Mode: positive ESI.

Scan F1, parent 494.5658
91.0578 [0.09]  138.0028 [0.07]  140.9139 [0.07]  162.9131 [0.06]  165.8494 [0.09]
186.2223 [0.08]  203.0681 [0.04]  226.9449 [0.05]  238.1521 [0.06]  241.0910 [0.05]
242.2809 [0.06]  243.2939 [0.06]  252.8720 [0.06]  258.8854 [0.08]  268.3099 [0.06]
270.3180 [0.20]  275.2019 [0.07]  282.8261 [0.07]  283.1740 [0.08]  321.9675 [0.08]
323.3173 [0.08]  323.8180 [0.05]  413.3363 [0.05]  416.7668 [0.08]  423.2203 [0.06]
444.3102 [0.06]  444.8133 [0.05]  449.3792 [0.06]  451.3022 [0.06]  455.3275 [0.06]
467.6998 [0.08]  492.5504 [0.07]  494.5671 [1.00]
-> Tentative composition C34H72N+. It comes off at 9.2 min.

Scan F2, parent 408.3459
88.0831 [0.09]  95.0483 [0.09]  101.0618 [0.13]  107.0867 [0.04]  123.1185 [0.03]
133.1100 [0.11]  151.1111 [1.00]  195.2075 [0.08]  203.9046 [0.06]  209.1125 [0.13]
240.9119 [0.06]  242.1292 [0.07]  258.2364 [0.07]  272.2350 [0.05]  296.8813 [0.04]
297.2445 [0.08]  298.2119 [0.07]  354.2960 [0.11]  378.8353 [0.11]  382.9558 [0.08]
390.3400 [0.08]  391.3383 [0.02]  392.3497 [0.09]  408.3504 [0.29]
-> Formula candidates: C25H46NO3+ 0.27. It comes off at 8.4 min.

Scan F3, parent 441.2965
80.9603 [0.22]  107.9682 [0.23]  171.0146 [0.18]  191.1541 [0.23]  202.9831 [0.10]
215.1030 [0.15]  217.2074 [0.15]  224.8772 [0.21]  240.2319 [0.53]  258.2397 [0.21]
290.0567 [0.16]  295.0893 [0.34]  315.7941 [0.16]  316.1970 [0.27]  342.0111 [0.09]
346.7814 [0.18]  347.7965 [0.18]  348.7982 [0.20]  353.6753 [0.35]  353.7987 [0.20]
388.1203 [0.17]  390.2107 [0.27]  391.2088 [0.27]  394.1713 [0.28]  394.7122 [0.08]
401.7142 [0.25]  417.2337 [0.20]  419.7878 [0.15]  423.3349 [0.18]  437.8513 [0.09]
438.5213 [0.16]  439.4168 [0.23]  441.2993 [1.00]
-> Tentative composition C26H42NaO4+. Another ion of the same compound would help confirm this. Much of the strong signal is not assigned to this ion. It comes off at 9.1 min.

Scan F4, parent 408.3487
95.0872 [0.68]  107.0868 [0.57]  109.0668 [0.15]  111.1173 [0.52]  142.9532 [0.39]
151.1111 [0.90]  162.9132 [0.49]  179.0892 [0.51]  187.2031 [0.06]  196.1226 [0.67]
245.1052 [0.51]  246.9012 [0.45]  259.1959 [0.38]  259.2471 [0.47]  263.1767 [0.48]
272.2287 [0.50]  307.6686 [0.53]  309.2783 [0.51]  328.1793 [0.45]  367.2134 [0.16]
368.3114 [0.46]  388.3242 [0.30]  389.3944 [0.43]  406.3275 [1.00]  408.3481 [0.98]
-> Fragments with one fitting formula: 111.1173 C8H15+, 107.0868 C8H11+. It comes off at 8.6 min.

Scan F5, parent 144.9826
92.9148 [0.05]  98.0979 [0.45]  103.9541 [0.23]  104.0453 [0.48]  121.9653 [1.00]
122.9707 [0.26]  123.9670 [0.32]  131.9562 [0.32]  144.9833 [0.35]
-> Likely inorganic or metal-containing ion. It comes off at 9.0 min.

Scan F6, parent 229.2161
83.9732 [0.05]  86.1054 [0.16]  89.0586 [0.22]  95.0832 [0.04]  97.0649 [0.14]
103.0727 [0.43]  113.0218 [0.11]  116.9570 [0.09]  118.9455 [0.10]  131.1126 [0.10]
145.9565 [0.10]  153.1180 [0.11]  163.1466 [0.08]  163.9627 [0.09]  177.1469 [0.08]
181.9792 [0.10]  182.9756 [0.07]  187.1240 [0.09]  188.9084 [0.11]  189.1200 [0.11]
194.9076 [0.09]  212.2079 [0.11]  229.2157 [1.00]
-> Composition C14H29O2+; not identified further. This scan alone may not settle the call. It comes off at 8.8 min.

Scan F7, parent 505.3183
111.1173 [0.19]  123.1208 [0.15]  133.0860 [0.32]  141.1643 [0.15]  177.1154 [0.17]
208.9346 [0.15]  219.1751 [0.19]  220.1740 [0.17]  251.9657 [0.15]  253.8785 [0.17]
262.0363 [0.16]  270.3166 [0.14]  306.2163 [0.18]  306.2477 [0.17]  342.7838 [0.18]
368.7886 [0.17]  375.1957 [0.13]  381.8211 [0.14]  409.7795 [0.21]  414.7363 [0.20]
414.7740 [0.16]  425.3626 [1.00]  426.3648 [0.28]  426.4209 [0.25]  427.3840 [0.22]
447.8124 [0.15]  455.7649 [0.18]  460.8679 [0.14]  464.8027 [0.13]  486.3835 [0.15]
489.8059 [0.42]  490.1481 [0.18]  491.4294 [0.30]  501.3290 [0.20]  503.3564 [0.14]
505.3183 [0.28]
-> Precursor loses SO3 to 425.3626. Fragments with one fitting formula: 141.1643 C10H21+, 111.1173 C8H15+. It comes off at 8.9 min.

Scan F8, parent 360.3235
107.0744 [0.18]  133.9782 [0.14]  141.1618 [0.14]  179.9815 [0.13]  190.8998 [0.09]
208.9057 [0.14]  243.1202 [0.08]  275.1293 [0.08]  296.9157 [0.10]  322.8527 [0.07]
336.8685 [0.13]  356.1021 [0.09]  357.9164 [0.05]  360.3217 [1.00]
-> Tentative composition C22H43NNaO+. Another ion of the same compound would help confirm this. It comes off at 8.7 min.

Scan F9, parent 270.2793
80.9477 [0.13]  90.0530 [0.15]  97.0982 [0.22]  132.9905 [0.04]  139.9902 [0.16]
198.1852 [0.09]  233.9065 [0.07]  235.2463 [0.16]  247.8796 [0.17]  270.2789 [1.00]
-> Tentative composition C17H36NO+. This scan alone may not settle the call. It comes off at 8.5 min.

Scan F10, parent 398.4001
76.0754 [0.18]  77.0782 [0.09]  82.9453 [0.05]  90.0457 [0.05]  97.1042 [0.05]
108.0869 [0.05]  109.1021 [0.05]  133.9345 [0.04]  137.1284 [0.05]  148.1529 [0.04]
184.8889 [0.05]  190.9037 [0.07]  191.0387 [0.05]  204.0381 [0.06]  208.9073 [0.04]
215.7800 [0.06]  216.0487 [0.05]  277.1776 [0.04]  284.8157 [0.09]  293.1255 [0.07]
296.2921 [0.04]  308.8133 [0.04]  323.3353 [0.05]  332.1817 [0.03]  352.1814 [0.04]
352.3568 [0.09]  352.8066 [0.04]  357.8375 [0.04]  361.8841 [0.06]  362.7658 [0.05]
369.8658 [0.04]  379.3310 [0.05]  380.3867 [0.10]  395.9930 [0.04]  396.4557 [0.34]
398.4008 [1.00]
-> Tentative composition C25H52NO2+. This scan alone may not settle the call. It comes off at 9.1 min.

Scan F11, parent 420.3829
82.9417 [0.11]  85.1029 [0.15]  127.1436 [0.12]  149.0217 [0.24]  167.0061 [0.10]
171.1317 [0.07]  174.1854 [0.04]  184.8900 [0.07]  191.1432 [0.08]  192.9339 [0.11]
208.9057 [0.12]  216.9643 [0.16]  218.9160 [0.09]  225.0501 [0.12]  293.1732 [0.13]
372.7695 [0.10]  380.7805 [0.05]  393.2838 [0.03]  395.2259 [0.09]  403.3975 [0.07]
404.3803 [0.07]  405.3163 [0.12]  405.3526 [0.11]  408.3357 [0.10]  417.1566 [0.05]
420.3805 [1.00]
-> Tentative composition C25H51NNaO2+. Another ion of the same compound would help confirm this. Much of the strong signal is not assigned to this ion. It comes off at 9.1 min.

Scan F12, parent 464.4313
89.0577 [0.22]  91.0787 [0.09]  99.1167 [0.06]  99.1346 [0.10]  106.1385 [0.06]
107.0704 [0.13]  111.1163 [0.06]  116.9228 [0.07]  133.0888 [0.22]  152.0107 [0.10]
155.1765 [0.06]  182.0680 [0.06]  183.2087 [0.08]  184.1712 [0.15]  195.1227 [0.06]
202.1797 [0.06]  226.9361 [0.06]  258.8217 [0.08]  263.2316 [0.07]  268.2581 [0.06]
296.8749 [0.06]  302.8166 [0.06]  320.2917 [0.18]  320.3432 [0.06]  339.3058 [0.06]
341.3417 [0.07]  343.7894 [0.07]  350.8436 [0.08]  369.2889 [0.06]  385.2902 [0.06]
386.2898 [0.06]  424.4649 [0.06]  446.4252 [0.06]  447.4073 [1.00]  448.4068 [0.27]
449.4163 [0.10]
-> C26H58NO5+; most likely C26H54O5 as [M+NH4]+. No structure assigned. This scan alone may not settle the call. It comes off at 8.9 min.
Peaks:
m/z 447.4073 C26H55O5+ (NH3 lost)
m/z 202.1797 C11H24NO2+
m/z 195.1227 C8H19O5+
m/z 111.1163 C8H15+
m/z 107.0704 C4H11O3+
m/z 99.1167 C7H15+
Ranked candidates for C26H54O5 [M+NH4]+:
CCCCCCCCCCCCCCOCC(C)OCC(C)OCC(C)OCC(C)O (in silico) 15%
other 85%

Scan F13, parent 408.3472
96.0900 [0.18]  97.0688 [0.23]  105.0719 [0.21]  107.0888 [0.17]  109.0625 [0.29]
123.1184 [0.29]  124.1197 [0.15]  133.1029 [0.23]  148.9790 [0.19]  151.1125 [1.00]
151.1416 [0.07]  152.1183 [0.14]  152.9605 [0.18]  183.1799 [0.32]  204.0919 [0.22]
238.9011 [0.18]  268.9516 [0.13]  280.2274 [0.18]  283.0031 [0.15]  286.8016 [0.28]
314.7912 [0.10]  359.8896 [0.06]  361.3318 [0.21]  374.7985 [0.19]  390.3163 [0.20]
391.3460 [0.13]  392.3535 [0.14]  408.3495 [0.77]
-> Tentative composition C25H46NO3+. Much of the strong signal is not assigned to this ion. It comes off at 8.5 min.

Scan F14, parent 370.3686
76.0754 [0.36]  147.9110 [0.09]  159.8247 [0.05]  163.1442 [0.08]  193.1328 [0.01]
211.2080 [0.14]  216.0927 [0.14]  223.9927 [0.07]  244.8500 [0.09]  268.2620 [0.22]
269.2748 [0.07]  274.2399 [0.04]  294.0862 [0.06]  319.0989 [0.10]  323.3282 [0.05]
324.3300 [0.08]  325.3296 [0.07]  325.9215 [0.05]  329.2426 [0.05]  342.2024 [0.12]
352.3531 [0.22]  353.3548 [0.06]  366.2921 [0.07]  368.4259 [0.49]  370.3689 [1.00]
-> Tentative composition C23H48NO2+. This scan alone may not settle the call. It comes off at 8.5 min.

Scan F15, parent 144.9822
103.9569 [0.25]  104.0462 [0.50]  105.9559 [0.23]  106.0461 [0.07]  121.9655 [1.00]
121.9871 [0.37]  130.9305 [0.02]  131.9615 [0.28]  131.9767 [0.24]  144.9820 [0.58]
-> Likely inorganic or metal-containing ion. It comes off at 9.1 min.

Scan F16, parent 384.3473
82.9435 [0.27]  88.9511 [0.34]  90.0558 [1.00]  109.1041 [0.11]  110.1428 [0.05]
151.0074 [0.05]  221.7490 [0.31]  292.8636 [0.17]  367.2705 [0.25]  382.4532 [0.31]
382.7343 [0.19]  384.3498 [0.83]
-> Tentative composition C23H46NO3+. It comes off at 8.6 min.

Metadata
Species named by the depositors: Homo sapiens
Mass spectrometer: maXis
Material: personal beauty product
Method: UPLC-Q-TOF maXis positive mode
Study: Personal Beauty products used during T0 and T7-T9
